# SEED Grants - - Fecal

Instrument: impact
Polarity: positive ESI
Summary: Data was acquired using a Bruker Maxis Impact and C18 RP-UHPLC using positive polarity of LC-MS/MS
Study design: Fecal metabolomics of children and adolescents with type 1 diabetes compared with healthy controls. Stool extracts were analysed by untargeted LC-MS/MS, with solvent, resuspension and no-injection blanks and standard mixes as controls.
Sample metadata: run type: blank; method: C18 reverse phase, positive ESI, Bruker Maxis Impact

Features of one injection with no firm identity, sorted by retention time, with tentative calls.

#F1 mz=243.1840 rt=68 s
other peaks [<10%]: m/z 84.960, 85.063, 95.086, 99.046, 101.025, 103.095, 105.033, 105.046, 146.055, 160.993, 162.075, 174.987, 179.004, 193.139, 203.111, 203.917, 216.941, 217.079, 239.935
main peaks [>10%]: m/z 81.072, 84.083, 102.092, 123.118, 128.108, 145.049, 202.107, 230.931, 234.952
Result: Fragments with one fitting formula: 123.118 C9H15+, 84.083 C5H10N+. No formula scored well. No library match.

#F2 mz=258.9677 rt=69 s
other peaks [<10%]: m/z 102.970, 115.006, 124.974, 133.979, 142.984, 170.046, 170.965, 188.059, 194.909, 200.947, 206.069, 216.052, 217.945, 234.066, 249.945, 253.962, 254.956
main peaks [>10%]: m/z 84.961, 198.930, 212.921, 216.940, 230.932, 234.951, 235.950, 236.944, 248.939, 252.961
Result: Reads as inorganic or metal-containing ion.

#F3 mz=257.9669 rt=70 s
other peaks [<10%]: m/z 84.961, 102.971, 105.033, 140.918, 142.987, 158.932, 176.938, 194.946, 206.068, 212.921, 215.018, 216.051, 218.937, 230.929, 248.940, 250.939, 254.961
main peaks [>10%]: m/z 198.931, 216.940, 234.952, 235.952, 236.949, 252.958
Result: Reads as inorganic or metal-containing ion.

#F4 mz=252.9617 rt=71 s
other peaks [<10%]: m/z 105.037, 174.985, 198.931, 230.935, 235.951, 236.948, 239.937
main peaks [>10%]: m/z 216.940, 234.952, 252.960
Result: Reads as inorganic or metal-containing ion.

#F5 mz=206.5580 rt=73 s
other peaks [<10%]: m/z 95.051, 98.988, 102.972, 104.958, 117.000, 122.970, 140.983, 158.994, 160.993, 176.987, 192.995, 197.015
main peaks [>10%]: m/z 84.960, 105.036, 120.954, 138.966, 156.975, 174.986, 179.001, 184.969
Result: Reads as inorganic or metal-containing ion.

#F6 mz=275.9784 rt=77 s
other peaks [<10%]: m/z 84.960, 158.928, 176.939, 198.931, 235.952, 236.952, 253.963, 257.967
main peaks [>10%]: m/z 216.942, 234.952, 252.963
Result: Reads as inorganic or metal-containing ion.

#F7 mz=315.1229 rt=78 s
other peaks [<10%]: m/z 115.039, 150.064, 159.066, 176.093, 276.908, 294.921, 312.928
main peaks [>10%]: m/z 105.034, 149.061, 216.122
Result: [M+H]+ of C18H18O5; best candidate, uncertain: Diethylene glycol dibenzoate, O=C(OCCOCCOC(=O)c1ccccc1)c1ccccc1.
Possible structures for C18H18O5 [M+H]+ (probability): Diethylene glycol dibenzoate, O=C(OCCOCCOC(=O)c1ccccc1)c1ccccc1 (0.54) | not listed (0.46)

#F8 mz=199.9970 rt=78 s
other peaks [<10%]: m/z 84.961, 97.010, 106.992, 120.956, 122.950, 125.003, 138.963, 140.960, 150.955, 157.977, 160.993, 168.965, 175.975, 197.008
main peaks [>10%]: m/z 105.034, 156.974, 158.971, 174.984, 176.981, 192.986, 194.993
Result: Reads as inorganic or metal-containing ion.
